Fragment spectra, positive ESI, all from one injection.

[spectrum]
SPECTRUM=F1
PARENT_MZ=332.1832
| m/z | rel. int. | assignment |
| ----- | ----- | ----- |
| 81.0685 | 46 |  |
| 85.0278 | 105 | C4H5O2+ |
| 98.9808 | 36 |  |
| 100.0777 | 44 |  |
| 105.0338 | 348 | C7H5O+ |
| 109.1004 | 62 | C8H13+ |
| 117.0718 | 34 |  |
| 119.0858 | 40 | C9H11+ |
| 123.1175 | 36 |  |
| 127.1097 | 39 |  |
| 131.0854 | 80 | C10H11+ |
| 134.9978 | 58 |  |
| 144.1026 | 50 | C7H14NO2+ |
| 145.0521 | 37 |  |
| 149.0595 | 1000 | C9H9O2+ |
| 149.1299 | 33 |  |
| 150.0630 | 43 |  |
| 152.1226 | 39 |  |
| 163.1103 | 54 | C9H16NaO+ |
| 194.0933 | 33 |  |
| 208.9928 | 54 |  |
| 245.1028 | 49 |  |
| 250.9416 | 54 |  |
| 253.1850 | 37 |  |
| 255.0313 | 35 |  |
| 271.2023 | 45 |  |
| 287.0806 | 33 |  |
| 330.2249 | 154 |  |
Result: Best ion formula, uncertain: C17H27NNaO4+. Confidence 0.66. RT 4.0 min.

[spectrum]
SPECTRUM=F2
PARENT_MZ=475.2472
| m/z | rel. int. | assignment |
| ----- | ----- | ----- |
| 85.0289 | 376 | C4H5O2+ |
| 109.1014 | 61 | C8H13+ |
| 122.0272 | 186 | C3H8NO2S+ |
| 123.1157 | 61 |  |
| 130.0859 | 178 | C6H12NO2+ |
| 133.1003 | 62 | C10H13+ |
| 144.1021 | 197 | C7H14NO2+ |
| 151.1114 | 218 | C10H15O+ |
| 164.0366 | 156 |  |
| 165.0893 | 53 |  |
| 169.1230 | 136 | C10H17O2+ |
| 175.0395 | 133 | C10H7O3+ |
| 204.1067 | 52 |  |
| 253.1428 | 644 | C14H21O4+ |
| 254.1485 | 139 |  |
| 255.1570 | 66 |  |
| 256.1545 | 171 | C13H22NO4+ |
| 269.1042 | 69 | C10H21O6S+ |
| 271.1251 | 62 |  |
| 287.1177 | 147 | C13H21NO4S+• |
| 298.2025 | 58 | C16H28NO4+ |
| 303.1494 | 54 |  |
| 313.2260 | 86 |  |
| 315.1483 | 213 | C12H27O7S+ |
| 316.1510 | 63 |  |
| 333.1571 | 75 |  |
| 348.1120 | 141 | C14H22NO7S+ |
| 475.2475 | 1000 | C22H39N2O7S+ precursor |
Result: Ion C22H39N2O7S+, likely [M+H]+ of C22H38N2O7S; structure open. Confidence 0.76. RT 4.0 min.
Candidates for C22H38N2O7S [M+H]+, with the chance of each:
- CCCCCC=CC(CC(=O)OC(CC(=O)[O-])C[N+](C)(C)C)SCC(NC(C)=O)C(=O)O (in silico) 0.12
- CCCCCC=CC(CC(=O)OC(CCC(=O)[O-])[N+](C)(C)C)SCC(NC(C)=O)C(=O)O (in silico) 0.04
- other 0.84

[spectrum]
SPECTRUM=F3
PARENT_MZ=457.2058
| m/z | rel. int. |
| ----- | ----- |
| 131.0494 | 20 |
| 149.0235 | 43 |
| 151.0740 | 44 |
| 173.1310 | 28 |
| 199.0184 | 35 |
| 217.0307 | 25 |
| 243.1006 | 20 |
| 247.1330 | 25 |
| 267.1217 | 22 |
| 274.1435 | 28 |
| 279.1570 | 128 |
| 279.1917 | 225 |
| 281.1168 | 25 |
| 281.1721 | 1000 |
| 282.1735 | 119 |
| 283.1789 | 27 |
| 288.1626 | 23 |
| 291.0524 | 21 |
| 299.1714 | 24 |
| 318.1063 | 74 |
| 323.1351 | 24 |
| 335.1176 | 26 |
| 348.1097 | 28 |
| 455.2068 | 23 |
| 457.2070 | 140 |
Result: Likely metal adduct ion. Confidence 0.64. RT 4.0 min.

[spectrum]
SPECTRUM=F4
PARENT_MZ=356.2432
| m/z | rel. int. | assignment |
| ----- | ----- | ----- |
| 85.0289 | 338 | C4H5O2+ |
| 95.0863 | 44 | C7H11+ |
| 99.0807 | 289 | C6H11O+ |
| 105.0698 | 61 | C8H9+ |
| 107.0850 | 95 | C8H11+ |
| 112.0764 | 55 | C6H10NO+ |
| 123.0442 | 96 | C7H7O2+ |
| 133.0646 | 69 | C9H9O+ |
| 133.1005 | 55 | C10H13+ |
| 137.0820 | 46 |  |
| 137.1315 | 61 | C10H17+ |
| 144.1009 | 181 | C7H14NO2+ |
| 147.0438 | 136 | C9H7O2+ |
| 149.1323 | 55 | C11H17+ |
| 151.0999 | 93 |  |
| 152.1070 | 107 | C9H14NO+ |
| 161.0590 | 160 | C10H9O2+ |
| 161.1346 | 39 |  |
| 162.0654 | 49 |  |
| 167.1429 | 98 | C11H19O+ |
| 171.0453 | 78 |  |
| 189.0539 | 1000 | C11H9O3+ |
| 190.0588 | 88 |  |
| 274.1430 | 623 |  |
| 275.1442 | 121 |  |
| 354.0966 | 58 |  |
| 354.2253 | 87 |  |
| 356.2431 | 481 | C19H34NO5+ precursor |
Result: Best ion formula, uncertain: C19H34NO5+. Confidence 0.70. RT 4.1 min.

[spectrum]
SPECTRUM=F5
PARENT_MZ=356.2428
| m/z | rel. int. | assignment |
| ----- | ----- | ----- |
| 81.0714 | 38 |  |
| 85.0295 | 261 |  |
| 95.0865 | 65 |  |
| 99.0800 | 141 | C6H11O+ |
| 105.0689 | 59 | C8H9+ |
| 107.0851 | 62 | C8H11+ |
| 112.0755 | 52 | C6H10NO+ |
| 123.0433 | 89 | C7H7O2+ |
| 133.0647 | 54 | C9H9O+ |
| 133.1011 | 55 | C10H13+ |
| 137.0842 | 50 |  |
| 137.1320 | 70 | C10H17+ |
| 143.0495 | 51 | C10H7O+ |
| 144.1017 | 128 | C7H14NO2+ |
| 147.0437 | 119 | C9H7O2+ |
| 151.1003 | 98 |  |
| 152.1063 | 121 | C9H14NO+ |
| 161.0578 | 192 |  |
| 167.1431 | 58 | C11H19O+ |
| 171.0442 | 76 | C11H7O2+ |
| 189.0541 | 1000 | C11H9O3+ |
| 190.0578 | 125 |  |
| 274.1434 | 598 |  |
| 275.1463 | 79 |  |
| 276.1138 | 39 |  |
| 354.0987 | 64 |  |
| 354.2274 | 91 |  |
| 356.2432 | 229 | C19H34NO5+ precursor |
Result: Best ion formula, uncertain: C19H34NO5+. Confidence 0.70. RT 4.1 min.

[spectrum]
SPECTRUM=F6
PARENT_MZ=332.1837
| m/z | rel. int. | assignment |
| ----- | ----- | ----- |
| 81.0702 | 49 | C6H9+ |
| 85.0315 | 68 |  |
| 98.9761 | 48 |  |
| 105.0342 | 187 | C7H5O+ |
| 105.0695 | 43 | C8H9+ |
| 115.0547 | 44 | C9H7+ |
| 119.0855 | 34 |  |
| 145.1024 | 37 |  |
| 149.0594 | 1000 | C9H9O2+ |
| 150.0615 | 80 |  |
| 201.0523 | 161 | C10H10NaO3+ |
| 232.9284 | 47 |  |
| 241.1362 | 34 |  |
| 250.9384 | 76 |  |
| 273.1146 | 40 |  |
Result: Tentatively the lipid CAR 10:3 (C17H27NO4, [M+Na]+). Another ion of the same compound would help confirm this. Confidence 0.52. RT 4.1 min.

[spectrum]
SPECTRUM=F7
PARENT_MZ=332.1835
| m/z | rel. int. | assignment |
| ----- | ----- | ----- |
| 84.9600 | 53 |  |
| 85.0289 | 220 | C4H5O2+ |
| 95.0882 | 37 |  |
| 105.0336 | 177 | C7H5O+ |
| 131.0849 | 42 | C10H11+ |
| 144.1029 | 66 | C7H14NO2+ |
| 145.0992 | 33 |  |
| 149.0594 | 1000 | C9H9O2+ |
| 150.0655 | 77 |  |
| 173.0635 | 39 |  |
| 186.9221 | 39 |  |
| 201.0551 | 41 |  |
| 214.9178 | 69 |  |
| 232.9294 | 93 |  |
| 250.9372 | 97 |  |
| 273.1902 | 32 |  |
| 275.1257 | 45 | C14H20NaO4+ |
| 276.1172 | 38 |  |
Result: Tentatively the lipid CAR 10:3 (C17H27NO4, [M+Na]+). Another ion of the same compound would help confirm this. Confidence 0.56. RT 4.1 min.

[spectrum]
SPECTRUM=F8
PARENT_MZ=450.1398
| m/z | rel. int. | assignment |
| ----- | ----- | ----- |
| 91.0546 | 1000 | C7H7+ |
| 92.0579 | 92 |  |
| 95.0872 | 35 |  |
| 133.1010 | 52 | C10H13+ |
| 137.1335 | 21 |  |
| 141.0173 | 23 |  |
| 149.0235 | 134 | C8H5O3+ |
| 153.0525 | 24 |  |
| 159.1202 | 21 |  |
| 161.1320 | 21 |  |
| 191.1058 | 107 | C12H15O2+ |
| 209.1178 | 37 |  |
| 221.1538 | 24 |  |
| 237.1512 | 20 |  |
| 257.0805 | 78 | C15H13O4+ |
| 257.1194 | 55 |  |
| 275.1263 | 29 |  |
| 275.1600 | 21 |  |
| 277.1800 | 35 |  |
| 279.0613 | 42 |  |
| 337.2537 | 21 |  |
| 346.0590 | 28 |  |
| 364.0699 | 21 |  |
| 412.2823 | 46 |  |
Result: Best ion formula, uncertain: C21H24NO10+. Confidence 0.54. RT 4.2 min.
Candidates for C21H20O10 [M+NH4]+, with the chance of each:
- O=C(OCc1ccccc1)c1ccccc1C(=O)OC1OC(C(=O)O)C(O)C(O)C1O 0.39
- other 0.61

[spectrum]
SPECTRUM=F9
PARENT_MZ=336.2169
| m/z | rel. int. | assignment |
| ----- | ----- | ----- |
| 79.0568 | 28 |  |
| 81.0700 | 30 |  |
| 85.0292 | 1000 | C4H5O2+ |
| 86.0326 | 42 |  |
| 91.0548 | 115 | C7H7+ |
| 93.0704 | 33 |  |
| 105.0697 | 197 | C8H9+ |
| 107.0855 | 33 |  |
| 109.0645 | 31 |  |
| 119.0855 | 113 | C9H11+ |
| 129.0736 | 37 |  |
| 131.0853 | 45 | C10H11+ |
| 133.0656 | 79 | C9H9O+ |
| 133.1015 | 175 | C10H13+ |
| 134.1037 | 33 |  |
| 144.1022 | 139 | C7H14NO2+ |
| 145.1020 | 34 |  |
| 147.1172 | 444 | C11H15+ |
| 148.1201 | 47 |  |
| 157.0491 | 153 | C7H9O4+ |
| 157.1026 | 30 |  |
| 175.1121 | 125 | C12H15O+ |
| 193.1228 | 28 |  |
| 195.0653 | 31 |  |
| 258.9644 | 35 |  |
| 277.1428 | 215 | C16H21O4+ |
| 278.1474 | 28 |  |
| 336.2172 | 395 | C19H30NO4+ precursor |
Result: Tentatively the lipid CAR 12:4 (C19H29NO4, [M+H]+). Confidence 0.62. RT 4.2 min.

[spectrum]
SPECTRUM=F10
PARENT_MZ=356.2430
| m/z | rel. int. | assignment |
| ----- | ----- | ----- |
| 71.0493 | 29 |  |
| 79.0545 | 85 | C6H7+ |
| 81.0707 | 66 | C6H9+ |
| 83.0503 | 25 |  |
| 85.0296 | 102 |  |
| 91.0553 | 39 |  |
| 93.0702 | 216 | C7H9+ |
| 94.0750 | 33 |  |
| 95.0853 | 46 | C7H11+ |
| 97.0655 | 97 | C6H9O+ |
| 107.0854 | 271 | C8H11+ |
| 109.1006 | 204 | C8H13+ |
| 111.0797 | 31 |  |
| 123.1172 | 32 |  |
| 135.0842 | 35 |  |
| 135.1169 | 846 | C10H15+ |
| 136.1199 | 109 |  |
| 144.1014 | 244 | C7H14NO2+ |
| 145.0499 | 51 | C6H9O4+ |
| 151.1114 | 67 | C10H15O+ |
| 153.1275 | 327 | C10H17O+ |
| 154.1312 | 41 |  |
| 189.0562 | 60 |  |
| 213.0755 | 39 | C10H13O5+ |
| 274.1429 | 46 |  |
| 297.1686 | 53 | C16H25O5+ |
| 354.2260 | 40 |  |
| 356.2428 | 1000 | C19H34NO5+ precursor |
Result: Ion C19H34NO5+, likely [M+H]+ of C19H33NO5; structure open. Confidence 0.70. RT 4.3 min.

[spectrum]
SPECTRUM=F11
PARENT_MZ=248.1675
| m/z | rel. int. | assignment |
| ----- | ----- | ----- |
| 61.0128 | 37 |  |
| 69.0715 | 205 |  |
| 73.0274 | 45 |  |
| 79.0556 | 118 |  |
| 81.0720 | 66 |  |
| 83.0509 | 40 |  |
| 83.0859 | 175 | C6H11+ |
| 87.0262 | 36 |  |
| 91.0539 | 40 | C7H7+ |
| 93.0705 | 234 | C7H9+ |
| 95.0863 | 188 | C7H11+ |
| 97.0647 | 256 | C6H9O+ |
| 98.9763 | 34 |  |
| 107.0852 | 415 | C8H11+ |
| 108.0890 | 39 |  |
| 109.1012 | 171 | C8H13+ |
| 111.0801 | 113 | C7H11O+ |
| 111.1176 | 117 | C8H15+ |
| 133.1032 | 43 |  |
| 134.9954 | 34 |  |
| 135.1164 | 1000 | C10H15+ |
| 136.1206 | 96 |  |
| 143.0891 | 86 | C8H15S+ |
| 144.9916 | 37 |  |
| 153.1274 | 602 | C10H17O+ |
| 154.1315 | 36 |  |
| 171.1383 | 86 | C10H19O2+ |
| 231.1396 | 114 |  |
Result: Ion formula C12H26NO2S+; adduct and structure open. A better scan would help confirm this. Confidence 0.92. RT 4.4 min.

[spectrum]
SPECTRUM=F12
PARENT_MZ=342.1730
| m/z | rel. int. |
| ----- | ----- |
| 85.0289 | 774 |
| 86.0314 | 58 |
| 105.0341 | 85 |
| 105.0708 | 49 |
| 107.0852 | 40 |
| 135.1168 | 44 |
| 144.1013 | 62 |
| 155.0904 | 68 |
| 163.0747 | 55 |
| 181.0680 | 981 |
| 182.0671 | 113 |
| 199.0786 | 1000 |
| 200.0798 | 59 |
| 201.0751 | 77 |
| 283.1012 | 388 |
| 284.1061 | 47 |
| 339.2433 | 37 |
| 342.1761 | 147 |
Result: Candidate ion formulas, none certain: C17H28NO4S+ (score 0.54, explains 57%). The first would be C17H27NO4S as [M+H]+. Assuming C17H28NO4S+: fragments: 199.0786 C10H15O2S+, 181.0680 C10H13OS+, 163.0747 C10H11O2+, 144.1013 C7H14NO2+, 135.1168 C10H15+, 107.0852 C8H11+, 105.0708 C8H9+, 105.0341 C7H5O+, 85.0289 C4H5O2+. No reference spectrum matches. RT 4.6 min.

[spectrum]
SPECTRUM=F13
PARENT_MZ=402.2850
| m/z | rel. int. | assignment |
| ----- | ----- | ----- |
| 67.0561 | 35 |  |
| 71.0861 | 45 | C5H11+ |
| 79.0542 | 41 | C6H7+ |
| 81.0702 | 116 | C6H9+ |
| 85.0288 | 86 | C4H5O2+ |
| 85.1010 | 45 | C6H13+ |
| 95.0860 | 222 | C7H11+ |
| 107.0860 | 64 | C8H11+ |
| 121.1012 | 123 | C9H13+ |
| 122.1060 | 40 |  |
| 135.1187 | 41 |  |
| 137.1320 | 129 | C10H17+ |
| 144.1024 | 132 | C7H14NO2+ |
| 145.1044 | 39 |  |
| 155.1425 | 319 | C10H19O+ |
| 156.1460 | 61 |  |
| 161.1320 | 41 | C12H17+ |
| 163.1493 | 231 |  |
| 164.1507 | 71 |  |
| 181.1577 | 82 |  |
| 199.1686 | 138 | C12H23O2+ |
| 223.1671 | 43 |  |
| 245.1078 | 41 |  |
| 325.1949 | 54 |  |
| 343.2116 | 36 | C18H31O6+ |
| 400.2695 | 59 |  |
| 402.2855 | 1000 | C21H40NO6+ precursor |
Result: Ion C21H40NO6+, likely [M+H]+ of C21H39NO6; structure open. Confidence 0.88. RT 4.6 min.

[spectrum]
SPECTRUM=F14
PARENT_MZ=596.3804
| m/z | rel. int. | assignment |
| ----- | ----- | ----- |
| 95.0860 | 23 |  |
| 126.0552 | 288 | C6H8NO2+ |
| 127.0379 | 22 |  |
| 133.1003 | 23 |  |
| 135.1186 | 40 |  |
| 138.0546 | 859 | C7H8NO2+ |
| 139.0586 | 54 |  |
| 144.0650 | 263 | C6H10NO3+ |
| 147.1179 | 34 |  |
| 149.1325 | 43 | C11H17+ |
| 161.1334 | 37 |  |
| 168.0653 | 469 | C8H10NO3+ |
| 169.0699 | 62 |  |
| 175.1493 | 25 |  |
| 181.1201 | 23 |  |
| 186.0760 | 525 | C8H12NO4+ |
| 187.0806 | 45 |  |
| 204.0861 | 1000 | C8H14NO5+ |
| 205.0904 | 105 |  |
| 215.1781 | 23 |  |
| 222.0981 | 53 | C8H16NO6+ |
| 281.2235 | 29 |  |
| 301.2169 | 50 | C20H29O2+ |
| 339.2711 | 35 |  |
| 357.2798 | 192 | C24H37O2+ |
| 358.2816 | 61 |  |
| 593.3329 | 23 |  |
| 594.3298 | 26 |  |
Result: Tentatively CC(=O)NC1C(OC2CC3C4CCC(C(C)CCC(=O)O)C4(C)CCC3C3(C)CCC(O)CC23)OC(CO)C(O)C1O or a related isomer (C32H53NO9, [M+H]+). Class: Steroids and steroid derivatives. Confidence 0.52. RT 4.6 min.
Candidates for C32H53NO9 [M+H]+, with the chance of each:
- CC(=O)NC1C(OC2CC3C4CCC(C(C)CCC(=O)O)C4(C)CCC3C3(C)CCC(O)CC23)OC(CO)C(O)C1O 0.11
- CC(=O)NC1C(OC2CCC3(C)C(C2)CC(O)C2C3CCC3(C)C(C(C)CCC(=O)O)CCC23)OC(CO)C(O)C1O 0.08
- CC(=O)NC1C(OC2CC3CC(O)CCC3(C)C3CCC4(C)C(C(C)CCC(=O)O)CCC4C23)OC(CO)C(O)C1O 0.05
- CC(=O)NC1C(OC2CCC3(C)C(CCC4C3CC(O)C3(C)C(C(C)CCC(=O)O)CCC43)C2)OC(CO)C(O)C1O 0.05
- CC(=O)NC1C(OC2CCC3(C)C(C2)C(O)CC2C4CCC(C(C)CCC(=O)O)C4(C)CCC23)OC(CO)C(O)C1O 0.04
- other 0.67

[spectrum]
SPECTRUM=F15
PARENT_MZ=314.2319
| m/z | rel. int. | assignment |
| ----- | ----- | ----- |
| 84.9605 | 39 |  |
| 85.0290 | 1000 | C4H5O2+ |
| 86.0321 | 44 |  |
| 95.0846 | 38 |  |
| 105.0330 | 92 | C7H5O+ |
| 135.1165 | 36 |  |
| 137.1350 | 49 |  |
| 144.1018 | 106 | C7H14NO2+ |
| 149.0583 | 239 |  |
| 153.1251 | 50 |  |
| 155.1463 | 49 |  |
| 169.0611 | 39 |  |
| 214.9156 | 46 |  |
| 217.0748 | 31 |  |
| 232.9278 | 36 |  |
| 250.9377 | 35 |  |
| 255.1619 | 100 |  |
| 257.1770 | 66 |  |
| 314.2318 | 163 | C17H32NO4+ precursor |
Result: Ion formula C17H32NO4+; adduct and structure open. Class: Fatty Acyls. A better scan would help confirm this. Confidence 0.96. RT 4.6 min.

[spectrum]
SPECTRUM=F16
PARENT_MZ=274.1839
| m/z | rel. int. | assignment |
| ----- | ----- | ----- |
| 67.0564 | 77 |  |
| 69.0712 | 81 |  |
| 79.0557 | 177 |  |
| 81.0708 | 444 | C6H9+ |
| 85.0115 | 138 | C4H5S+ |
| 85.0656 | 83 | C5H9O+ |
| 91.0568 | 113 | C4H11S+ |
| 93.0696 | 133 | C7H9+ |
| 95.0859 | 661 | C7H11+ |
| 99.0255 | 87 | C5H7S+ |
| 105.0699 | 201 | C8H9+ |
| 107.0860 | 108 | C8H11+ |
| 109.1024 | 122 |  |
| 119.0859 | 332 | C9H11+ |
| 123.0788 | 76 |  |
| 127.0210 | 117 | C6H7OS+ |
| 133.1012 | 156 | C10H13+ |
| 135.1172 | 269 | C10H15+ |
| 137.0952 | 132 | C9H13O+ |
| 137.1327 | 339 | C10H17+ |
| 145.0315 | 89 | C6H9O2S+ |
| 161.1320 | 416 | C12H17+ |
| 169.1041 | 1000 | C10H17S+ |
| 170.1080 | 113 |  |
| 179.1418 | 76 |  |
| 183.1184 | 148 |  |
| 229.1245 | 218 |  |
| 234.9518 | 224 |  |
Result: Best ion formula, uncertain: C14H28NO2S+. Confidence 0.76. RT 4.7 min.

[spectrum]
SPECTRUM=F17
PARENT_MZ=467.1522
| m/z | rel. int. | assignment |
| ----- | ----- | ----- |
| 209.1176 | 135 | C12H17O3+ |
| 210.1193 | 89 |  |
| 211.1228 | 76 |  |
| 251.1256 | 56 | C12H20NaO4+ |
| 252.1309 | 37 |  |
| 253.1343 | 36 |  |
| 273.1103 | 20 |  |
| 281.1068 | 22 |  |
| 291.1195 | 1000 | C14H20NaO5+ |
| 292.1231 | 174 |  |
| 299.1155 | 21 |  |
| 319.2416 | 32 |  |
| 337.2531 | 41 |  |
| 406.1742 | 30 |  |
| 412.2827 | 61 |  |
| 467.1527 | 36 | C20H28NaO11+ precursor |
Result: Ion C20H28NaO11+, likely [M+Na]+ of C20H28O11; structure open. Confidence 0.89. RT 4.7 min.

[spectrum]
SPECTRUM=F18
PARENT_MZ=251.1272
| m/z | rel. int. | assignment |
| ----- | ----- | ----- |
| 91.0521 | 20 |  |
| 98.9719 | 26 |  |
| 107.0849 | 21 |  |
| 121.0279 | 41 | C7H5O2+ |
| 135.0441 | 290 | C8H7O2+ |
| 139.0387 | 232 | C7H7O3+ |
| 153.0545 | 472 | C8H9O3+ |
| 154.0545 | 46 |  |
| 191.1096 | 24 |  |
| 209.1165 | 1000 | C12H17O3+ |
| 210.1193 | 79 |  |
Result: Ion C14H19O4+, likely [M+H]+ of C14H18O4; structure open. Confidence 0.79. RT 4.7 min.

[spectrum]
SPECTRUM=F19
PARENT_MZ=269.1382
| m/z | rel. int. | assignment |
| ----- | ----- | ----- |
| 98.9767 | 61 |  |
| 135.0433 | 50 | C8H7O2+ |
| 139.0386 | 135 | C7H7O3+ |
| 153.0544 | 255 | C8H9O3+ |
| 154.0591 | 47 |  |
| 179.0186 | 21 |  |
| 209.1172 | 1000 | C12H17O3+ |
| 210.1194 | 88 |  |
| 211.1240 | 23 |  |
| 245.1057 | 22 |  |
Result: [M+H]+ of C14H20O5; best candidate, uncertain: CCCCCc1oc(CCC(=O)O)c(C(=O)O)c1C. Confidence 0.61. RT 4.8 min.
Candidates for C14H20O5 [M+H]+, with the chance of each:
- CCCCCc1oc(CCC(=O)O)c(C(=O)O)c1C 0.61
- other 0.39

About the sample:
Organism or sample type: Homo sapiens
Acquired on: impact
Sample metadata: clinical group: type 1 diabetes; material: Urine; method: C18 RP-UHPLC, positive mode, Bruker Maxis Impact
Project: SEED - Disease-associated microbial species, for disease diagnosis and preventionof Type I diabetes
